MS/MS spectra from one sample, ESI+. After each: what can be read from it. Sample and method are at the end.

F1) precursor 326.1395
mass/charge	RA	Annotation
211.074	46	C14H11O2+
213.046	47
227.022	33
229.046	33
239.074	34
242.084	45	C14H12NO3+ loss of C5H8O
243.066	33
255.056	90
269.021	36
270.045	76
270.077	999	C15H12NO4+ loss of C4H8
271.096	143	C16H15O4+ loss of C3H5N
283.897	36
285.114	74	C17H17O4+ loss of C2H3N
297.115	32
326.140	151	C19H20NO4+ precursor
Best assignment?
Ion formula probably C19H20NO4+. It comes off at 6.2 min.
Possible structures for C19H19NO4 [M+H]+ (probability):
Junosine, CC(C)=CCc1c(O)cc2c(c1O)c(=O)c1cccc(O)c1n2C 19%
Buxifoliadine C, COc1cc2[nH]c3c(O)cccc3c(=O)c2c(O)c1CC=C(C)C 12%
other 69%

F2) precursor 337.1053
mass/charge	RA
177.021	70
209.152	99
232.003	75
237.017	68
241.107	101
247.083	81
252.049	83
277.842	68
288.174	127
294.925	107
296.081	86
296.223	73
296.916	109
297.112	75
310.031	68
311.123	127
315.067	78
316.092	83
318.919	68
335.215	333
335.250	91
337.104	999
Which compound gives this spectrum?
Ion formula probably C18H18NaO5+. Another ion of the same compound would help confirm this. It comes off at 6.2 min.

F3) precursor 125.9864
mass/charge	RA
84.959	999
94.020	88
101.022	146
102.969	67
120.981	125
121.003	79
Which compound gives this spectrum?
Probably not a sample metabolite as such: calcium adduct ion, CaC3H4NO2+. It comes off at 6.2 min.

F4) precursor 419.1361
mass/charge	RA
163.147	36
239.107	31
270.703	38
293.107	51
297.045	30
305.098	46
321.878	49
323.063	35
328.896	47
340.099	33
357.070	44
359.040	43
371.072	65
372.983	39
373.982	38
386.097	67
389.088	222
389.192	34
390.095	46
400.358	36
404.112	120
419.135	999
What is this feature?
Ion formula C21H23O9+; adduct and structure open. A better scan would help confirm this. It comes off at 6.3 min.

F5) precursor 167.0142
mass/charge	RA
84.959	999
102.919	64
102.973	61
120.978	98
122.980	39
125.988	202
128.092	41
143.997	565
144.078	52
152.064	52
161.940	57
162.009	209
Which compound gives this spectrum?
Probably not a sample metabolite as such: manganese adduct ion, MnC6H10NO+. It comes off at 6.4 min.

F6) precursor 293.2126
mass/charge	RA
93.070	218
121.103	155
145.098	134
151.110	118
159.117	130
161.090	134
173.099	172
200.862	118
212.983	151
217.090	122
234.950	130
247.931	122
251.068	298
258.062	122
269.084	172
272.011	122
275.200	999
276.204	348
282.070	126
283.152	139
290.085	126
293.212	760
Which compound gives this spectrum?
Ion formula probably C18H29O3+. Some main peaks are unassigned, so the spectrum may be mixed. It comes off at 6.5 min.

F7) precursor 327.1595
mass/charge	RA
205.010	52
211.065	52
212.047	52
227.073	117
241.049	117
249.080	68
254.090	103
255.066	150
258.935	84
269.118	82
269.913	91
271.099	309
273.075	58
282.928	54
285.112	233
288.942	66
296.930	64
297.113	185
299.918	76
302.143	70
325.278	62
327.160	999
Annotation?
Ion formula C20H23O4+; adduct and structure open. It comes off at 6.5 min.

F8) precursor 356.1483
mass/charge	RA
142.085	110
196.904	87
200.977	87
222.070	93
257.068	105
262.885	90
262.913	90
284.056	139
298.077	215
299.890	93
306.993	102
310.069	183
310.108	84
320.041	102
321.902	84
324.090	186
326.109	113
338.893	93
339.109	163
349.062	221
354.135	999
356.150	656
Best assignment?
Ion formula probably C20H22NO5+. It comes off at 6.6 min.

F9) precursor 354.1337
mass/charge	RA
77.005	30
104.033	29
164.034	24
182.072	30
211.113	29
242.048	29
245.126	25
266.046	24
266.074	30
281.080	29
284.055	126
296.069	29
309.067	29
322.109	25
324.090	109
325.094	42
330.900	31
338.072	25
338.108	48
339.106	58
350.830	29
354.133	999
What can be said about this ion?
Ion formula probably C20H20NO5+. It comes off at 6.6 min.

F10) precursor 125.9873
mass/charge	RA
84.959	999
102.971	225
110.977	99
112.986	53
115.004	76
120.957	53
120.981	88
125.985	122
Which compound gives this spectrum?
Probably not a sample metabolite as such: calcium adduct ion, CaC3H4NO2+. A better scan would help confirm this. It comes off at 6.7 min.

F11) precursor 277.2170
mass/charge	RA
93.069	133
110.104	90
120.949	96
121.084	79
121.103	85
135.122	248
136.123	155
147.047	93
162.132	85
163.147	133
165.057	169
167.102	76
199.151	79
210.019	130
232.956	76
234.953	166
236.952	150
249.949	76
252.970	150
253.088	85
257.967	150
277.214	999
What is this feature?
Ion formula C18H29O2+; adduct and structure open. A better scan would help confirm this. Some main peaks are unassigned, so the spectrum may be mixed. It comes off at 6.7 min.

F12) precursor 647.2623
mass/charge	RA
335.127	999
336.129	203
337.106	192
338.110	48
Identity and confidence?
Ion formula C38H40NaO8+; adduct and structure open. A better scan would help confirm this. It comes off at 6.8 min.

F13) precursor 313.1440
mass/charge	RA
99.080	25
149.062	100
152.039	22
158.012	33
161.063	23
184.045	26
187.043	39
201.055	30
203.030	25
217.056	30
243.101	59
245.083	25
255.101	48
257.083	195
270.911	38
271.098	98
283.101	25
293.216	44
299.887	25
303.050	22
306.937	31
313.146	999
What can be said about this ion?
Likely formula C19H20O4 ([M+H]+, ion C19H21O4+). It comes off at 6.8 min.

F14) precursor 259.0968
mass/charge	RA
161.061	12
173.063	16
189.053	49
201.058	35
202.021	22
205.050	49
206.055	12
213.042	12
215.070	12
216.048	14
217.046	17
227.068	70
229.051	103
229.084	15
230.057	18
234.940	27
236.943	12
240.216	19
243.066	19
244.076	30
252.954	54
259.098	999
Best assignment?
Ion formula C15H15O4+; adduct and structure open. A better scan would help confirm this. It comes off at 6.9 min.

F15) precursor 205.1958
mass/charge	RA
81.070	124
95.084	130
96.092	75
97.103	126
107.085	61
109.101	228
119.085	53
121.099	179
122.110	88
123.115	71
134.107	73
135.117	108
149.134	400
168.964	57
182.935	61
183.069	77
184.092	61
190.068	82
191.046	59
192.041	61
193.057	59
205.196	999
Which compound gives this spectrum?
Ion formula C15H25+; adduct and structure open. It comes off at 7.0 min.

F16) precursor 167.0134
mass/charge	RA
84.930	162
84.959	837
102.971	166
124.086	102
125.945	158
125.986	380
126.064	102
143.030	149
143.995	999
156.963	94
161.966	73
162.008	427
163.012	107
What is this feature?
Ion formula probably C5H9Cl2N2+. Another ion of the same compound would help confirm this. Some main peaks are unassigned, so the spectrum may be mixed. It comes off at 7.0 min.

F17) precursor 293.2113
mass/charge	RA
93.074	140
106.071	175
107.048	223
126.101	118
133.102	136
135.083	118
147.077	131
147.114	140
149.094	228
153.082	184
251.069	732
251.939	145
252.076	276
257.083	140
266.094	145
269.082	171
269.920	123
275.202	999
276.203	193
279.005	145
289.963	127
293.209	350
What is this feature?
Ion formula probably C18H29O3+. Some main peaks are unassigned, so the spectrum may be mixed. It comes off at 7.1 min.

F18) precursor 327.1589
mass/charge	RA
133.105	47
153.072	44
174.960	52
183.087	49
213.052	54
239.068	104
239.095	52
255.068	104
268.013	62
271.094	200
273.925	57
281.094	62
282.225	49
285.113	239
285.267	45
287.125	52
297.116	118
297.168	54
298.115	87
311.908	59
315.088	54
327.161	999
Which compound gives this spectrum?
Ion formula probably C20H23O4+. It comes off at 7.1 min.

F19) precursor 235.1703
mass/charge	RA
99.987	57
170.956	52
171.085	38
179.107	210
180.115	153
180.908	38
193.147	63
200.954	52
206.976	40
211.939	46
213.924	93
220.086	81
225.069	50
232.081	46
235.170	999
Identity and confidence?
Ion formula probably C15H23O2+. It comes off at 7.1 min.

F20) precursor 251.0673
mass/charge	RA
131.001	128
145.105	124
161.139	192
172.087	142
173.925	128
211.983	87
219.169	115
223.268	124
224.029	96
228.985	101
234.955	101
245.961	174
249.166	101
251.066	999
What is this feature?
Ion formula C14H12NaO3+; adduct and structure open. Another ion of the same compound would help confirm this. Some main peaks are unassigned, so the spectrum may be mixed. It comes off at 7.2 min.

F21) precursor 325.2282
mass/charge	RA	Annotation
81.073	25
148.072	56
176.106	179	C11H14NO+
183.076	25
206.114	26
209.147	28
211.072	39
223.002	26
253.134	75	C16H17N2O+ loss of C5H12
257.106	39
259.103	59
270.915	31
270.935	30
275.892	25
281.078	41
281.166	425	C18H21N2O+ loss of C3H8
282.171	74
285.106	69
293.157	31
296.189	175
317.907	37
325.228	999	C21H29N2O+ precursor
Annotation?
Ion formula probably C21H29N2O+. Class: Benzene and substituted derivatives. It comes off at 7.3 min.

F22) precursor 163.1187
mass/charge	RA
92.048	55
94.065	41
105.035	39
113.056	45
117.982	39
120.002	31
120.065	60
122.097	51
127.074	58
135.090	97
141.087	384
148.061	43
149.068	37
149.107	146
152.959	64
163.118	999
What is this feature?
By mass alone: 120.065 C4H10NO3+. It comes off at 7.3 min.

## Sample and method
Species: Citrus sinensis
Mass spectrometer: maXis 4G
Study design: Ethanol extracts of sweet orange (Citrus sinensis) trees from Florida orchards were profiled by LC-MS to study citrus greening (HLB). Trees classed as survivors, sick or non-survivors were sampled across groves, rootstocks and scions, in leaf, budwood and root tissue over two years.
Preparation in this study: Ethanol extraction of leaf, budwood and root tissue; LC-MS/MS on a Bruker maXis 4G qTOF; ethanol blanks run on plates.
Extract: ethanol
Genotype: rootstock Swingle
Strain: Hamlin scion
Setting: orchard grove
Material: Budwood
Health: Sick
Disease rating: 5
Title: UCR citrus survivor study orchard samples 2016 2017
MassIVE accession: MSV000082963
